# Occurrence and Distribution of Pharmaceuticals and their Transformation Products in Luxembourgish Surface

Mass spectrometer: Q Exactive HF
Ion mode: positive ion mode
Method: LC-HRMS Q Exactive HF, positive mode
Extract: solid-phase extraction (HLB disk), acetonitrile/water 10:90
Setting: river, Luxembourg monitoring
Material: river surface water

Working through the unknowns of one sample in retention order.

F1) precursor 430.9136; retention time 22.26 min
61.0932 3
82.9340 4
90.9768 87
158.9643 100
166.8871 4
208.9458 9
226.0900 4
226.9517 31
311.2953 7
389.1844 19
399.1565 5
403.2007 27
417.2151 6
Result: Reads as salt cluster ion (C6H6O12Na7+).

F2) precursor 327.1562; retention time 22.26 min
57.0700 4 C4H9+
59.0333 2
62.9820 4
67.0544 11 C5H7+
81.0699 3 C6H9+
85.0629 3
89.0598 6
95.0856 4 C7H11+
109.1013 7 C8H13+
135.9984 3
144.0851 3
199.2492 2
255.1587 2 C14H23O4+ loss of C4HNa
327.1568 100 precursor
Result: Tentative composition C18H24NaO4+.

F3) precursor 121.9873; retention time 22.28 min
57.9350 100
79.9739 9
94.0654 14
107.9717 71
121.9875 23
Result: Likely inorganic or metal-containing ion.

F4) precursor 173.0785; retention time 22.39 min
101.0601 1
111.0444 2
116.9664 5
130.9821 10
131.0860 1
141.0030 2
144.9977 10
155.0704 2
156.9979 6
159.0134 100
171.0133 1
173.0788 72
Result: Tentative composition C6H14NaO4+. This ion alone may not settle the call. Much of the strong signal is not assigned to this ion.

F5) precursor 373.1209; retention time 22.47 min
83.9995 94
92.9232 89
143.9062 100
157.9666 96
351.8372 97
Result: Tentative composition C19H21N2O4S+.

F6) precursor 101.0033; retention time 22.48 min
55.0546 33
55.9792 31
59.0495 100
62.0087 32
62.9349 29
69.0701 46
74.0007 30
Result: The ion is C2H6NaOS+. This ion alone may not settle the call.

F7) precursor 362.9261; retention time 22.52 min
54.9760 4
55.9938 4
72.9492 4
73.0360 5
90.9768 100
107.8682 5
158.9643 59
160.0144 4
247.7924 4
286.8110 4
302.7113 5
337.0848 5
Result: Likely inorganic or metal-containing ion.

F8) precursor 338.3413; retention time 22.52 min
57.0701 61 C4H9+
69.0700 74 C5H9+
71.0857 53 C5H11+
81.0700 47 C6H9+
83.0856 94 C6H11+
95.0857 56 C7H11+
97.1014 100 C7H13+
109.1013 44 C8H13+
111.1170 55 C8H15+
114.0915 39 C6H12NO+
121.1014 39 C9H13+
135.1170 53 C10H15+
303.3047 44 C22H39+ loss of H2O + NH3
338.3419 69 precursor
Result: Ion C22H44NO+, likely [M+H]+ of C22H43NO; structure open.

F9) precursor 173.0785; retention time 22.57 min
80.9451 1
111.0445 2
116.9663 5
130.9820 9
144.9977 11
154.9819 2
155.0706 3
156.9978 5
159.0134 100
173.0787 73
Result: Tentative composition C6H14NaO4+. This ion alone may not settle the call. Much of the strong signal is not assigned to this ion.

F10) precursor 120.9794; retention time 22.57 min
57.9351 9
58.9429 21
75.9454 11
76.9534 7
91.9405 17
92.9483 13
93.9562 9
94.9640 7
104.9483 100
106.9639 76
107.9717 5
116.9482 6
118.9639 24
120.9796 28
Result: Likely inorganic or metal-containing ion.

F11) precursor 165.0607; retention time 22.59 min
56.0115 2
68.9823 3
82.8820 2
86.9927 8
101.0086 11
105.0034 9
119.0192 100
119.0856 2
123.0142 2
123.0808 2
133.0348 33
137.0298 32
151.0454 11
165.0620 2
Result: Reads as magnesium adduct ion (MgC4H13O5+).

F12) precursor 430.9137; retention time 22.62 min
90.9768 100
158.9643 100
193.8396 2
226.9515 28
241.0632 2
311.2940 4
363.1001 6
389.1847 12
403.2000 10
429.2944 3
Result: Reads as salt cluster ion (C6H6O12Na7+).

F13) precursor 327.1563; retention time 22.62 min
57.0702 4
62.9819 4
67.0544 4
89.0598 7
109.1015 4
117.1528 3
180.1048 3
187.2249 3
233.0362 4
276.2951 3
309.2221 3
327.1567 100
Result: Tentative composition C18H24NaO4+. This scan alone may not settle the call.

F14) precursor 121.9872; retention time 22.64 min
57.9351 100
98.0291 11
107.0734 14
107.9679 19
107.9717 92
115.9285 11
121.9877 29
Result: Likely inorganic or metal-containing ion.

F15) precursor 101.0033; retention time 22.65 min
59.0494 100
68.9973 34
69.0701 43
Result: The ion is C2H6NaOS+. This ion alone may not settle the call.

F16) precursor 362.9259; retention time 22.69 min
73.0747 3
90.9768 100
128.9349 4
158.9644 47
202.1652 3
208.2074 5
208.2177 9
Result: Likely inorganic or metal-containing ion.

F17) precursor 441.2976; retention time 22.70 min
171.0050 9
176.9679 3
315.1565 27 C17H24NaO4+
373.1220 15
441.2965 100 precursor
Result: Tentatively Diisononyl phthalate, CC(C)CCCCCCOC(=O)c1ccccc1C(=O)OCCCCCCC(C)C or a related isomer (C26H42O4, [M+Na]+). Likely class: Benzene and substituted derivatives.
Possible structures for C26H42O4 [M+Na]+ (probability): Diisononyl phthalate, CC(C)CCCCCCOC(=O)c1ccccc1C(=O)OCCCCCCC(C)C: 0.41; Bis(3,5,5-trimethylhexyl) phthalate, CC(CCOC(=O)c1ccccc1C(=O)OCCC(C)CC(C)(C)C)CC(C)(C)C: 0.08; none of these: 0.51

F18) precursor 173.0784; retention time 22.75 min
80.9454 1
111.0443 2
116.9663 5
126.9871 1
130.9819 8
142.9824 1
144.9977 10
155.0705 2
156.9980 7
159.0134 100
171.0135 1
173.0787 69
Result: Tentative composition C6H14NaO4+. This ion alone may not settle the call. Much of the strong signal is not assigned to this ion.

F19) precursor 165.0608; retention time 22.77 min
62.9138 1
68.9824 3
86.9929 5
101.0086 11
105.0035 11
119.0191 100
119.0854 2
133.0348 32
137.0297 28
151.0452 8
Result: Reads as magnesium adduct ion (MgC4H13O5+).

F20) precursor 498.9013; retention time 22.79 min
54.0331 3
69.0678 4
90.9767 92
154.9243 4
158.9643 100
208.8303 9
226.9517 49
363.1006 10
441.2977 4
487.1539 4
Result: Reads as salt cluster ion (C7H3O10F6Na6+).

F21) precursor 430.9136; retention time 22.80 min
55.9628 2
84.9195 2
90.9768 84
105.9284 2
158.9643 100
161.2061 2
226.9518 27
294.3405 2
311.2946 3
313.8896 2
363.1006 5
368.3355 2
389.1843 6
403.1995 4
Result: Reads as salt cluster ion (C6H6O12Na7+).

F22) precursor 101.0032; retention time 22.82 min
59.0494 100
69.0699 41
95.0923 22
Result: The ion is C2H6NaOS+. This ion alone may not settle the call.

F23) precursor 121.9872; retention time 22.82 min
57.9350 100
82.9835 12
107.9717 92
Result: Likely inorganic or metal-containing ion. This scan alone may not settle the call.

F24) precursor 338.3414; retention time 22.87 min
57.0702 42 C4H9+
69.0701 52 C5H9+
71.0857 40 C5H11+
81.0700 41 C6H9+
83.0857 75 C6H11+
95.0857 42 C7H11+
97.1014 74 C7H13+
109.1014 30 C8H13+
111.1170 42 C8H15+
114.0916 30 C6H12NO+
135.1170 38 C10H15+
256.2637 65 C16H34NO+ loss of C6H10
303.3047 35 C22H39+ loss of H2O + NH3
338.3419 100 precursor
Result: Ion C22H44NO+, likely [M+H]+ of C22H43NO; structure open.

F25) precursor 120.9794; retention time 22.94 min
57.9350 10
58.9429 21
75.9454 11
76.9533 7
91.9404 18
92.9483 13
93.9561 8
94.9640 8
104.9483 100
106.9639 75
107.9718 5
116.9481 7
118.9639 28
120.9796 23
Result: Likely inorganic or metal-containing ion.

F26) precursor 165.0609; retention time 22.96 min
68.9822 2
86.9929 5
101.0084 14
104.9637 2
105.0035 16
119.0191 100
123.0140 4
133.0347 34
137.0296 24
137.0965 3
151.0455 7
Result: Reads as magnesium adduct ion (MgC4H13O5+).

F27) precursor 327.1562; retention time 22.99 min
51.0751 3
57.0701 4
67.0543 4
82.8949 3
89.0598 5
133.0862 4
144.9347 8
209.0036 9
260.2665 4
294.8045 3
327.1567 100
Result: Tentative composition C18H24NaO4+. This scan alone may not settle the call.

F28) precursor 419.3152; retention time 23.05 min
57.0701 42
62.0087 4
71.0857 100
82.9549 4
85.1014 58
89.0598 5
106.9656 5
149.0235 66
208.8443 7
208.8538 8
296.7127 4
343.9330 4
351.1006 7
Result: Candidate ion formulas, none certain: C26H43O4+, score 0.77. If right, neutral C26H42O4, [M+H]+. Under C26H43O4+: main product ions: 149.0235 C8H5O3+, 85.1014 C6H13+, 71.0857 C5H11+, 57.0701 C4H9+.

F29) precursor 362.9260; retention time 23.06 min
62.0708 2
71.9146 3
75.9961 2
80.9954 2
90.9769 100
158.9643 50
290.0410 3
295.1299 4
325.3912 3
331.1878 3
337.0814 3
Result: Reads as salt cluster ion (C5H5O10Na6+). This scan alone may not settle the call.
